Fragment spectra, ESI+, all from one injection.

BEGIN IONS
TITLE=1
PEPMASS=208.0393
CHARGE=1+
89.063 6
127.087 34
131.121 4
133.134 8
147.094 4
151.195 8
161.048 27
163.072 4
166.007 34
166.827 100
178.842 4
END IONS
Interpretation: Reads as inorganic or metal-containing ion. This scan alone may not settle the call. Elutes at 15.0 min.

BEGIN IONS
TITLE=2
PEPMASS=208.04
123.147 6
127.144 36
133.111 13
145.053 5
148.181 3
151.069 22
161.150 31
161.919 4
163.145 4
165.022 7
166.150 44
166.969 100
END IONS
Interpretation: Reads as inorganic or metal-containing ion. This scan alone may not settle the call. Elutes at 15.0 min.

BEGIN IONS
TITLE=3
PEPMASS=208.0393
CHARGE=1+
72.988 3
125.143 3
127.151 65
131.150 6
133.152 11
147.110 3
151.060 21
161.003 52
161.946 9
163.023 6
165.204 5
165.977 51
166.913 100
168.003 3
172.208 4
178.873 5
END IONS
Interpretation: Reads as inorganic or metal-containing ion. This scan alone may not settle the call. Elutes at 15.0 min.

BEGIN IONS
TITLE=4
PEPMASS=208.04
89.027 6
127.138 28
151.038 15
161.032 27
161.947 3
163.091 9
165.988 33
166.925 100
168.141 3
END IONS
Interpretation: Reads as inorganic or metal-containing ion. This scan alone may not settle the call. Elutes at 15.0 min.

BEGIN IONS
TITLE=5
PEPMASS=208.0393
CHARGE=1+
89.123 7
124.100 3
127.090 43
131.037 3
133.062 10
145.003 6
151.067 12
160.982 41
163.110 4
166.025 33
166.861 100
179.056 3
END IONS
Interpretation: Reads as inorganic or metal-containing ion. This scan alone may not settle the call. Elutes at 15.1 min.

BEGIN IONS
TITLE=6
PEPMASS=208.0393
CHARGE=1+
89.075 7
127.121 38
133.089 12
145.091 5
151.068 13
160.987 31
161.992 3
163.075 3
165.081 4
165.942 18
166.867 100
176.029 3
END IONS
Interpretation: Reads as inorganic or metal-containing ion. This scan alone may not settle the call. Elutes at 15.1 min.

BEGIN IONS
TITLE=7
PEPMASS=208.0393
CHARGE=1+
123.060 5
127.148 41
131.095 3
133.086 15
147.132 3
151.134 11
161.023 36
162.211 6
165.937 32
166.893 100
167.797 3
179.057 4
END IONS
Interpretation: Reads as inorganic or metal-containing ion. This scan alone may not settle the call. Elutes at 15.1 min.

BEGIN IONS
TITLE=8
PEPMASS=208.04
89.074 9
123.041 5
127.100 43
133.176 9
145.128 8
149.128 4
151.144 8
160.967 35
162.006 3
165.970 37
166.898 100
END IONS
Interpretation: Reads as inorganic or metal-containing ion. This scan alone may not settle the call. Elutes at 15.1 min.

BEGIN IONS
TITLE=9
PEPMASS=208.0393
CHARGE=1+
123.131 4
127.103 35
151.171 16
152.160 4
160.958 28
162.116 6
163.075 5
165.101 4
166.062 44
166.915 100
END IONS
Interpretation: Reads as inorganic or metal-containing ion. This scan alone may not settle the call. Elutes at 15.1 min.

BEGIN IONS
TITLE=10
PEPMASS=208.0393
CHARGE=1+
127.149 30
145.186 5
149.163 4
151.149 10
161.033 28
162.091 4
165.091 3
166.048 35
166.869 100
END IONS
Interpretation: Reads as inorganic or metal-containing ion. This scan alone may not settle the call. Elutes at 15.2 min.

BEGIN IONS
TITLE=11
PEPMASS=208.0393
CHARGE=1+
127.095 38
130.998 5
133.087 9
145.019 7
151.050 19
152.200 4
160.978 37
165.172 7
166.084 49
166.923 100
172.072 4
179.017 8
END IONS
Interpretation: Reads as inorganic or metal-containing ion. This scan alone may not settle the call. Elutes at 15.2 min.

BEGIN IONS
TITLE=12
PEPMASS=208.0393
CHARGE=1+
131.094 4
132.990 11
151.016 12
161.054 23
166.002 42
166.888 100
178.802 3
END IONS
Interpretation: Reads as inorganic or metal-containing ion. This scan alone may not settle the call. Elutes at 15.2 min.

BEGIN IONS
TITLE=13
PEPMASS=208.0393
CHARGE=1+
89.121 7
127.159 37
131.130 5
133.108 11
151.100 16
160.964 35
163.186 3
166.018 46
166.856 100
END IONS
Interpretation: Reads as inorganic or metal-containing ion. This scan alone may not settle the call. Elutes at 15.2 min.

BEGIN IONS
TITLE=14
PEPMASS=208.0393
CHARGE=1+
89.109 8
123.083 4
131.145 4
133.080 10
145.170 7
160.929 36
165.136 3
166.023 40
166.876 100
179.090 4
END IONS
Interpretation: Reads as inorganic or metal-containing ion. This scan alone may not settle the call. Elutes at 15.3 min.

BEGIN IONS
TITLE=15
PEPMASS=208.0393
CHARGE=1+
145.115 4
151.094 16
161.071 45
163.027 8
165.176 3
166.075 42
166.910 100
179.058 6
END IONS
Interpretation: Reads as inorganic or metal-containing ion. This scan alone may not settle the call. Elutes at 15.3 min.

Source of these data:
Sample origin: Thalassiosira pseudonana
Instrument: Thermo Scientific LTQ FT Ultra
Method: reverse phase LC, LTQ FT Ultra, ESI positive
Extract: 90:10 water:acetonitrile
Title: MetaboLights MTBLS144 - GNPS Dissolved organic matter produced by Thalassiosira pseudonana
Keywords: Thalassiosira pseudonana
